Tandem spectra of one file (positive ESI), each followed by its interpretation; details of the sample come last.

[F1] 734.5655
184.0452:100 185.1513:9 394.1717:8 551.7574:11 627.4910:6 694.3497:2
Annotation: Tentative composition C40H81NO8P+. RT = 3360 s

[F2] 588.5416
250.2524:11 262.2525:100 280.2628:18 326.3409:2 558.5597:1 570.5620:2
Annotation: Candidate ion formulas, none certain: C37H70N3O2+ (89% of fragment height). RT = 3652 s

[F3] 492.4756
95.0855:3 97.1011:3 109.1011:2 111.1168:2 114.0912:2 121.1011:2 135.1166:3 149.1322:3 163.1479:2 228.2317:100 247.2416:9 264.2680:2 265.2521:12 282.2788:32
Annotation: Ion C32H62NO2+, likely [M+H]+ of C32H61NO2; structure open. Class: Fatty Acyls. RT = 3570 s.
Assigned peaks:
- 282.2788 = C18H36NO+
- 265.2521 = C18H33O+
- 247.2416 = C18H31+
- 228.2317 = C14H30NO+
Structure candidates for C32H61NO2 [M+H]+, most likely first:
- CCCCCCCCC=CCCCCCCCC(=O)NC(=O)CCCCCCCCCCCCC (in silico): 20%
- none of these: 80%

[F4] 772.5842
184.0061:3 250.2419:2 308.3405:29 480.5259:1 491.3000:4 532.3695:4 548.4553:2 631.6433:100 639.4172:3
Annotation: Tentative composition C43H83NO8P+. A better scan would help confirm this. Much of the strong signal is not assigned to this ion. RT = 3517 s

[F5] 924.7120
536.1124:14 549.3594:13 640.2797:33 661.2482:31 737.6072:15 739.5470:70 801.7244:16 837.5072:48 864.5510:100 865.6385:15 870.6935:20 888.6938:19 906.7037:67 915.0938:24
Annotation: Losses from the precursor: H2O to 906.7037, 2 H2O to 888.6938, C3H9N to 865.6385. RT = 3567 s

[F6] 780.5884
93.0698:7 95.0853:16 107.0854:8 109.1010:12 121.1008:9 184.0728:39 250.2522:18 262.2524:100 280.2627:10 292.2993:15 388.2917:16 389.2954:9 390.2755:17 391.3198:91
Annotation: Tentative composition C45H83NO7P+. A better scan would help confirm this. RT = 3518 s.
Assigned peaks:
- 391.3198 = C25H43O3+
- 390.2755 = C20H41NO4P+
- 292.2993 = C20H38N+
- 280.2627 = C18H34NO+
- 262.2524 = C18H32N+
- 250.2522 = C17H32N+
- 184.0728 = C5H15NO4P+
- 121.1008 = C9H13+
- 109.1010 = C8H13+
- 107.0854 = C8H11+
- 95.0853 = C7H11+
- 93.0698 = C7H9+

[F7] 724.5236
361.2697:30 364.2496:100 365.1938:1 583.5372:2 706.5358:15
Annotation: The ion is C41H75NO7P+. RT = 3289 s

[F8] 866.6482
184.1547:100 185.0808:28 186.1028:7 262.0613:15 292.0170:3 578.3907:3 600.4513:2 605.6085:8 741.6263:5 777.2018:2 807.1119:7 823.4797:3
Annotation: Tentative composition C50H91NO8P+. The selected precursor is its M+2 isotope peak. RT = 3495 s

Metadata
Source: Mus musculus
MS platform: LTQ Orbitrap Velos
Preparation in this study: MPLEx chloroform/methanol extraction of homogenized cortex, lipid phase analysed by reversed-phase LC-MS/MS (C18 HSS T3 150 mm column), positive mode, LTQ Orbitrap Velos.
Sample metadata: material: brain cortex; method: LC-MS/MS lipidomics, positive mode, C18 150 mm; time: 2 days; extract: MPLEx chloroform/methanol, lipid phase; treatment: mock (PBS); strain: C57BL/6J
Dataset: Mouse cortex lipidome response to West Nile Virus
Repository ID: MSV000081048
